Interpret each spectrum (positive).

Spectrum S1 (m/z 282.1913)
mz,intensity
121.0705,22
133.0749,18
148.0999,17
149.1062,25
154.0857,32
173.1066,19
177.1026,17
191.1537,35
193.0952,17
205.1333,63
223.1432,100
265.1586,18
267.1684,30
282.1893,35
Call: Not annotated. Elutes at 0.7 min.

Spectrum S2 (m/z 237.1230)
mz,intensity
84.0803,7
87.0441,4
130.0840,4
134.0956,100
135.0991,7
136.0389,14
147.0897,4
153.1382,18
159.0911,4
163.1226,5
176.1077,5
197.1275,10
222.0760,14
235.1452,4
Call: Ion C12H17N2O3+, likely [M+H]+ of C12H16N2O3; structure open. (p = 0.72). Elutes at 2.4 min.
Assigned peaks: 84.0803 C5H10N+ (C7H7NO3 lost); 134.0956 C9H12N+ (C3H5NO3 lost); 136.0389 C7H6NO2+ (C5H11NO lost); 147.0897 C9H11N2+ (C3H6O3 lost); 153.1382 C9H17N2+ (C3O3 lost); 163.1226 C10H15N2+ (C2H2O3 lost); 176.1077 C11H14NO+ (CH3NO2 lost)

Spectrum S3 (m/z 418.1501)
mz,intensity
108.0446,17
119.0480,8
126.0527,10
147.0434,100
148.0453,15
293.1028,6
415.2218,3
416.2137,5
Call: Ion C21H24NO8+, likely [M+H]+ of C21H23NO8; structure open. (p = 0.85). Elutes at 3.3 min.
Assigned peaks: 108.0446 C6H6NO+; 119.0480 C8H7O+; 147.0434 C9H7O2+

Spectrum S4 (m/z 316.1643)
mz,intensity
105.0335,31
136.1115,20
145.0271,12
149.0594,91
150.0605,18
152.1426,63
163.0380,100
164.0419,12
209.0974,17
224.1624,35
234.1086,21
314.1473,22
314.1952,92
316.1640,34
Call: Fragments with one fitting formula: 152.1426 C10H18N+, 136.1115 C9H14N+. Elutes at 2.4 min.

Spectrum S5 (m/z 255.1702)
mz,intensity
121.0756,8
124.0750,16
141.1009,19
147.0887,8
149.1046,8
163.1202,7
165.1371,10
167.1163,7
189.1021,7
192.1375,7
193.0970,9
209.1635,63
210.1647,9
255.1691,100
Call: Ion formula probably C13H23N2O3+. (p = 0.59). Elutes at 2.2 min.
Assigned peaks: 121.0756 C7H9N2+ (C6H14O3 lost); 124.0750 C7H10NO+ (C6H13NO2 lost); 141.1009 C7H13N2O+ (C6H10O2 lost); 165.1371 C10H17N2+ (C3H6O3 lost); 167.1163 C9H15N2O+ (C4H8O2 lost); 189.1021 C11H13N2O+ (C2H10O2 lost); 192.1375 C12H18NO+ (CH5NO2 lost); 193.0970 C10H13N2O2+ (C3H10O lost); 209.1635 C12H21N2O+ (CH2O2 lost); 255.1691 C13H23N2O3+ precursor

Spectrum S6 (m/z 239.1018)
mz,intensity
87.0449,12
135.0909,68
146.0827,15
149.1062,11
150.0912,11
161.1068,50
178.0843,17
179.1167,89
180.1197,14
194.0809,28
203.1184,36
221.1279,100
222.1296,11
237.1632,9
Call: Ion C11H15N2O4+, likely [M+H]+ of C11H14N2O4; structure open. (p = 0.75). Elutes at 0.7 min.
Assigned peaks: 87.0449 C4H7O2+ (C7H8N2O2 lost); 135.0909 C8H11N2+ (C3H4O4 lost); 149.1062 C9H13N2+ (C2H2O4 lost); 150.0912 C9H12NO+ (C2H3NO3 lost); 161.1068 C10H13N2+ (CH2O4 lost); 178.0843 C10H12NO2+ (CH3NO2 lost); 194.0809 C10H12NO3+ (CH3NO lost)

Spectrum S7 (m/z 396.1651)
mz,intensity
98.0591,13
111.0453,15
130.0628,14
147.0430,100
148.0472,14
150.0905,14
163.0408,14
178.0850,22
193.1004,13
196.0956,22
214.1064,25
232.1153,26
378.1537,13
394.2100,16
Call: Losses from the precursor: H2O to 378.1537. Elutes at 3.0 min.

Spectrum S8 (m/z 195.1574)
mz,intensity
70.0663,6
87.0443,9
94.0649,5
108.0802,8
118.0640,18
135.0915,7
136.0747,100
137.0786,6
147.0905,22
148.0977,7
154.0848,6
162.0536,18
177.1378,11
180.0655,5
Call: Unknown. Elutes at 0.8 min.

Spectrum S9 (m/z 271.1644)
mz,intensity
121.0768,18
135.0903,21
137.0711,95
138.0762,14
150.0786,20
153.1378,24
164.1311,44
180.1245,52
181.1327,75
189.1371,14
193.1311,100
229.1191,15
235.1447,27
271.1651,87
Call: Ion formula probably C13H23N2O4+. This ion alone may not settle the call. (p = 0.65). Elutes at 2.9 min.
Assigned peaks: 121.0768 C7H9N2+ (C6H14O4 lost); 135.0903 C8H11N2+ (C5H12O4 lost); 137.0711 C7H9N2O+ (C6H14O3 lost); 153.1378 C9H17N2+ (C4H6O4 lost); 181.1327 C10H17N2O+ (C3H6O3 lost); 189.1371 C12H17N2+ (CH6O4 lost); 193.1311 C11H17N2O+ (C2H6O3 lost); 229.1191 C10H17N2O4+ (C3H6 lost); 235.1447 C13H19N2O2+ (2 H2O lost); 271.1651 C13H23N2O4+ precursor

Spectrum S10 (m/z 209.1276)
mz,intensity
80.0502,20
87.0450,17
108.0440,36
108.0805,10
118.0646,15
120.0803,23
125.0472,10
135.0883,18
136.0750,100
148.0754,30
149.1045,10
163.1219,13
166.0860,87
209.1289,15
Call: Ion formula probably C11H17N2O2+. (p = 0.82). Elutes at 2.2 min.
Assigned peaks: 80.0502 C5H6N+ (C6H11NO2 lost); 87.0450 C4H7O2+ (C7H10N2 lost); 108.0440 C6H6NO+ (C5H11NO lost); 108.0805 C7H10N+ (C4H7NO2 lost); 118.0646 C8H8N+ (C3H9NO2 lost); 120.0803 C8H10N+ (C3H7NO2 lost); 136.0750 C8H10NO+ (C3H7NO lost); 148.0754 C9H10NO+ (C2H7NO lost); 163.1219 C10H15N2+ (CH2O2 lost); 166.0860 C9H12NO2+ (C2H5N lost); 209.1289 C11H17N2O2+ precursor

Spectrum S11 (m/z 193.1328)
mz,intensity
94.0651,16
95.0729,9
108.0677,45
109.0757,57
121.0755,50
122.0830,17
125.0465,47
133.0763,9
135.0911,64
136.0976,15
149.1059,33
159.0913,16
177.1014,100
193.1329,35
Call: Ion C11H17N2O+, likely [M+H]+ of C11H16N2O; structure open. (p = 0.87). Elutes at 0.5 min.
Assigned peaks: 94.0651 C6H8N+ (C5H9NO lost); 109.0757 C6H9N2+ (C5H8O lost); 121.0755 C7H9N2+ (C4H8O lost); 133.0763 C8H9N2+ (C3H8O lost); 135.0911 C8H11N2+ (C3H6O lost); 149.1059 C9H13N2+ (C2H4O lost); 159.0913 C10H11N2+ (CH6O lost); 177.1014 C10H13N2O+ (CH4 lost); 193.1329 C11H17N2O+ precursor

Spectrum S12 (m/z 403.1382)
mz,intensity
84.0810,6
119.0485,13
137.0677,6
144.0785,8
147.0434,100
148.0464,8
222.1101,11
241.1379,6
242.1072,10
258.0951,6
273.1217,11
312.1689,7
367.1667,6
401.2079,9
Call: Ion formula probably C21H23O8+. (p = 0.71). Elutes at 3.3 min.
Assigned peaks: 119.0485 C8H7O+; 147.0434 C9H7O2+

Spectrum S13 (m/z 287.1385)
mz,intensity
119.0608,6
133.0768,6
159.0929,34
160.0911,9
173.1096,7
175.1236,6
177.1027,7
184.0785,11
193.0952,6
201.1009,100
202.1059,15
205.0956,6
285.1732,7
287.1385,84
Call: Ion C16H19N2O3+, likely [M+H]+ of C16H18N2O3; structure open. (p = 0.71). Elutes at 1.1 min.
Assigned peaks: 119.0608 C7H7N2+ (C9H12O3 lost); 133.0768 C8H9N2+ (C8H10O3 lost); 175.1236 C11H15N2+ (C5H4O3 lost); 177.1027 C10H13N2O+ (C6H6O2 lost); 193.0952 C10H13N2O2+ (C6H6O lost); 201.1009 C12H13N2O+ (C4H6O2 lost); 205.0956 C11H13N2O2+ (C5H6O lost); 287.1385 C16H19N2O3+ precursor

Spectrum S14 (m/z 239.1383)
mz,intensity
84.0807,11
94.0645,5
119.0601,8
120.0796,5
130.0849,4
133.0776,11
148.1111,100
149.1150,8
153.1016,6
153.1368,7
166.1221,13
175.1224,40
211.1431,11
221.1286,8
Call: Ion C12H19N2O3+, likely [M+H]+ of C12H18N2O3; structure open. (p = 0.81). Elutes at 2.4 min.
Assigned peaks: 84.0807 C5H10N+ (C7H9NO3 lost); 94.0645 C6H8N+ (C6H11NO3 lost); 119.0601 C7H7N2+ (C5H12O3 lost); 120.0796 C8H10N+ (C4H9NO3 lost); 148.1111 C10H14N+ (C2H5NO3 lost); 153.1016 C8H13N2O+ (C4H6O2 lost); 153.1368 C9H17N2+ (C3H2O3 lost); 166.1221 C10H16NO+ (C2H3NO2 lost); 175.1224 C11H15N2+ (CH2O2 + H2O lost); 211.1431 C11H19N2O2+ (CO lost); 221.1286 C12H17N2O2+ (H2O lost)

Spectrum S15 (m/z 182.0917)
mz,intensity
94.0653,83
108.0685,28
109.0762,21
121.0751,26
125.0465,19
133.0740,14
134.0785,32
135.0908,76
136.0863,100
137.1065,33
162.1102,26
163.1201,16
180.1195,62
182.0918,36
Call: Ion C8H12N3O2+, likely [M+H]+ of C8H11N3O2; structure open. Elutes at 0.3 min.

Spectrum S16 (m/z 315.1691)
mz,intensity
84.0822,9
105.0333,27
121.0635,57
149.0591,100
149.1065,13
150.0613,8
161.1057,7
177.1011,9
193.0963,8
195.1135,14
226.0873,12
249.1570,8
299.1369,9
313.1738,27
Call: Candidate ion formulas, none certain: C18H23N2O3+ (score 0.44, explains 75%). Elutes at 2.2 min.

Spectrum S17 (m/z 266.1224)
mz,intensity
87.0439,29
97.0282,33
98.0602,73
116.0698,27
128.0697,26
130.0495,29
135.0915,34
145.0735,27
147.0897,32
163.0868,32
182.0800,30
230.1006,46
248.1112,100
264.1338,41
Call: Ion C10H20NO7+, likely [M+H]+ of C10H19NO7; structure open. A better scan would help confirm this. (p = 0.88). Elutes at 0.2 min.
Assigned peaks: 87.0439 C4H7O2+ (C6H13NO5 lost); 97.0282 C5H5O2+ (C5H15NO5 lost); 98.0602 C5H8NO+ (C5H12O6 lost); 116.0698 C5H10NO2+ (C5H10O5 lost); 128.0697 C6H10NO2+ (C4H10O5 lost); 130.0495 C5H8NO3+ (C5H12O4 lost); 182.0800 C9H12NO3+ (CH8O4 lost); 230.1006 C10H16NO5+ (2 H2O lost); 248.1112 C10H18NO6+ (H2O lost)

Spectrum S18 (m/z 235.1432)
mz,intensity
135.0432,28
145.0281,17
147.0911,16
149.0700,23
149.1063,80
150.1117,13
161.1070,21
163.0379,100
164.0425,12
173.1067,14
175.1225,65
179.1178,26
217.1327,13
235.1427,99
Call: Ion formula probably C13H19N2O2+. (p = 0.57). Elutes at 0.6 min.
Assigned peaks: 135.0432 C8H7O2+ (C5H12N2 lost); 147.0911 C9H11N2+ (C4H8O2 lost); 149.0700 C8H9N2O+ (C5H10O lost); 149.1063 C9H13N2+ (C4H6O2 lost); 161.1070 C10H13N2+ (C3H6O2 lost); 173.1067 C11H13N2+ (C2H6O2 lost); 175.1225 C11H15N2+ (C2H4O2 lost); 179.1178 C10H15N2O+ (C3H4O lost); 217.1327 C13H17N2O+ (H2O lost); 235.1427 C13H19N2O2+ precursor

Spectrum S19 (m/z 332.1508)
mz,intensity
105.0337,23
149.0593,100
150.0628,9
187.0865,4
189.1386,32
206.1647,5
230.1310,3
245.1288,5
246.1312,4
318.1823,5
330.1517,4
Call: Likely Diethylene glycol dibenzoate, O=C(OCCOCCOC(=O)c1ccccc1)c1ccccc1 or a close isomer (C18H18O5, [M+NH4]+). Likely class: Benzene and substituted derivatives. (p = 0.85). Elutes at 1.9 min.
Assigned peaks: 105.0337 C7H5O+; 149.0593 C9H9O2+ (C9H13NO3 lost)
Ranked candidates for C18H18O5 [M+NH4]+: Diethylene glycol dibenzoate, O=C(OCCOCCOC(=O)c1ccccc1)c1ccccc1, p=46%; other, p=54%

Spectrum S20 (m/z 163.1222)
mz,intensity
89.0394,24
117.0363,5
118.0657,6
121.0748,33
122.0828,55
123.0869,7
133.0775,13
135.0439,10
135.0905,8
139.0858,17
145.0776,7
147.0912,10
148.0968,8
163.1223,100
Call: Ion C10H15N2+, likely [M+H]+ of C10H14N2; structure open. (p = 0.87). Elutes at 0.6 min.
Assigned peaks: 89.0394 C7H5+ (C3H10N2 lost); 118.0657 C8H8N+ (C2H7N lost); 121.0748 C7H9N2+ (C3H6 lost); 135.0905 C8H11N2+ (C2H4 lost); 147.0912 C9H11N2+ (CH4 lost); 163.1223 C10H15N2+ precursor

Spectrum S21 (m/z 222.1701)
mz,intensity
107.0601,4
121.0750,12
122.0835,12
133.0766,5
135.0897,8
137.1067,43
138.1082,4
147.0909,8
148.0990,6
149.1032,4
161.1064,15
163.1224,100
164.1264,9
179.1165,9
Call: Ion C11H20N5+, likely [M+H]+ of C11H19N5; structure open. (p = 0.78). Elutes at 2.3 min.
Assigned peaks: 121.0750 C7H9N2+ (C4H11N3 lost); 133.0766 C8H9N2+ (C3H11N3 lost); 135.0897 C8H11N2+ (C3H9N3 lost); 137.1067 C8H13N2+ (C3H7N3 lost); 147.0909 C9H11N2+ (C2H9N3 lost); 161.1064 C10H13N2+ (CH7N3 lost); 163.1224 C10H15N2+ (CH5N3 lost)

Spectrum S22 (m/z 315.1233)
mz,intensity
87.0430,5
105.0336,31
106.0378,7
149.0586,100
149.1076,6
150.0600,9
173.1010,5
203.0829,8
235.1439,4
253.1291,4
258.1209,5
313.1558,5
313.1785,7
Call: Ion formula probably C18H19O5+. A better scan would help confirm this. (p = 0.62). Elutes at 1.5 min.
Assigned peaks: 87.0430 C4H7O2+; 105.0336 C7H5O+; 149.0586 C9H9O2+ (C9H10O3 lost)

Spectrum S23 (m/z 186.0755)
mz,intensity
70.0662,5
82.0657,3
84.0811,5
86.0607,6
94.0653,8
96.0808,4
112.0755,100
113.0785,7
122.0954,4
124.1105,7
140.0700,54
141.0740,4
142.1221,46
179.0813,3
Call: Ion C8H12NO4+, likely [M+H]+ of C8H11NO4; structure open. (p = 0.79). Elutes at 0.3 min.
Assigned peaks: 70.0662 C4H8N+ (C4H4O4 lost); 84.0811 C5H10N+ (C3H2O4 lost); 86.0607 C4H8NO+ (C4H4O3 lost); 94.0653 C6H8N+ (C2H4O4 lost); 96.0808 C6H10N+ (C2H2O4 lost); 112.0755 C6H10NO+ (C2H2O3 lost); 140.0700 C7H10NO2+ (CH2O2 lost)

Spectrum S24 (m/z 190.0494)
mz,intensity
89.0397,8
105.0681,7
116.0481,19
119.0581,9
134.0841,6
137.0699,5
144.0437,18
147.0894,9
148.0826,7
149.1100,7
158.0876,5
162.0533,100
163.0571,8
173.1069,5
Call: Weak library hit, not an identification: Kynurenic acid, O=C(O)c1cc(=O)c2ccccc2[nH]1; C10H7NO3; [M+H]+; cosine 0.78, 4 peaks. Candidate ion formulas, none certain: C10H8NO3+ (score 0.94, explains 39%). The first would be C10H7NO3 as [M+H]+. Assuming C10H8NO3+: fragments: 162.0533 C9H8NO2+, 144.0437 C9H6NO+, 116.0481 C8H6N+. Losses from the precursor: CO to 162.0533, CH2O2 to 144.0437, C2H2O3 to 116.0481. Elutes at 1.2 min.

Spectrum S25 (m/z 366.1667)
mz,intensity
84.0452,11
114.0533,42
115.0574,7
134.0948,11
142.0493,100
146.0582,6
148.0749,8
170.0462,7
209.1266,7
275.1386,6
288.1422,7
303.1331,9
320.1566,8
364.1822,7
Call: Candidate ion formulas, none certain: C17H24N3O6+ (score 0.19, explains 88%). Fragments with one fitting formula: 142.0493 C6H8NO3+, 84.0452 C4H6NO+. Elutes at 1.0 min.

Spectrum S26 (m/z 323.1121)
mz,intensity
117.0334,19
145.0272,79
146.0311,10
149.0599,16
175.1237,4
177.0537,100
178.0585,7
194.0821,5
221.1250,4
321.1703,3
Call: [M+H-H2O]+ of C16H20O8; a weak lead is COc1cc(C=CC(=O)OC2C(C)OC(O)C(O)C2O)ccc1O or something close to it. (p = 0.52). Elutes at 2.9 min.
Assigned peaks: 117.0334 C8H5O+; 145.0272 C9H5O2+ (C7H14O5 lost); 149.0599 C9H9O2+ (C7H10O5 lost); 177.0537 C10H9O3+ (C6H10O4 lost)
Ranked candidates for C16H20O8 [M+H-H2O]+: COc1cc(C=CC(=O)OC2C(C)OC(O)C(O)C2O)ccc1O, p=40%; COc1cc(C=CC(=O)OC2C(O)C(C)OC(O)C2O)ccc1O, p=6%; COc1cc(C=CC(=O)OC2C(O)OC(C)C(O)C2O)ccc1O, p=6%; other, p=48%

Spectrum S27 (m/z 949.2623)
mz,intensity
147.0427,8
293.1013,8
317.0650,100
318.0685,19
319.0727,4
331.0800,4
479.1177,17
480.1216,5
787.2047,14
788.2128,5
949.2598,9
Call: [M]+ of C43H49O24; a weak lead is COc1cc(-c2[o+]c3cc(O)cc(OC4OC(CO)C(O)C(O)C4O)c3cc2OC2OC(COC3OC(C)C(OC(=O)C=Cc4ccc(O)c(O)c4)C(O)C3O)C(O)C(O)C2O)cc(O)c1O or something close to it. Likely class: Flavonoids. (p = 0.53). Elutes at 3.0 min.
Assigned peaks: 147.0427 C9H7O2+; 293.1013 C15H17O6+; 317.0650 C16H13O7+; 331.0800 C17H15O7+; 479.1177 C22H23O12+; 787.2047 C37H39O19+ (C6H10O5 lost); 949.2598 C43H49O24+ precursor
Ranked candidates for C43H49O24 [M]+: COc1cc(-c2[o+]c3cc(O)cc(OC4OC(CO)C(O)C(O)C4O)c3cc2OC2OC(COC3OC(C)C(OC(=O)C=Cc4ccc(O)c(O)c4)C(O)C3O)C(O)C(O)C2O)cc(O)c1O, p=38%; COc1cc(-c2[o+]c3cc(O)cc(OC4OC(CO)C(O)C(O)C4O)c3cc2OC2OC(COC3OC(C)C(O)C(O)C3O)C(O)C(OC(=O)C=Cc3ccc(O)c(O)c3)C2O)cc(O)c1O, p=6%; other, p=56%

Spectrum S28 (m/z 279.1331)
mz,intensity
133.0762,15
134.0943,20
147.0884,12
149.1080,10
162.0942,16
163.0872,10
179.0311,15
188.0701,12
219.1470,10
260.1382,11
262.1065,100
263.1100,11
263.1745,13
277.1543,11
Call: Candidate ion formulas, none certain: C14H19N2O4+ (score 0.90, explains 59%). The first would be C14H18N2O4 as [M+H]+. Assuming C14H19N2O4+: main product ions: 262.1065 C14H16NO4+, 188.0701 C11H10NO2+, 163.0872 C9H11N2O+, 149.1080 C9H13N2+, 133.0762 C8H9N2+. Losses from the precursor: NH3 to 262.1065, C3H9NO2 to 188.0701, C6H10O4 to 133.0762. Elutes at 2.7 min.

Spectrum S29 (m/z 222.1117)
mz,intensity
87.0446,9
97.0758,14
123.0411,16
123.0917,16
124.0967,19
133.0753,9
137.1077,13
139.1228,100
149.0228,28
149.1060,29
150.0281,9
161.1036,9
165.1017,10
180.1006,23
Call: The ion is C12H16NO3+. A better scan would help confirm this. Much of the strong signal is not assigned to this ion. Elutes at 1.5 min.

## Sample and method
Source: Solanum tuberosum
MS platform: maXis
Preparation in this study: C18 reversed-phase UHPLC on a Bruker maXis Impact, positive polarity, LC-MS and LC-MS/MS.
Run details: method: C18 RP-UHPLC, positive mode, maXis Impact
Project: Food potato 2018
Tags: Food, potato
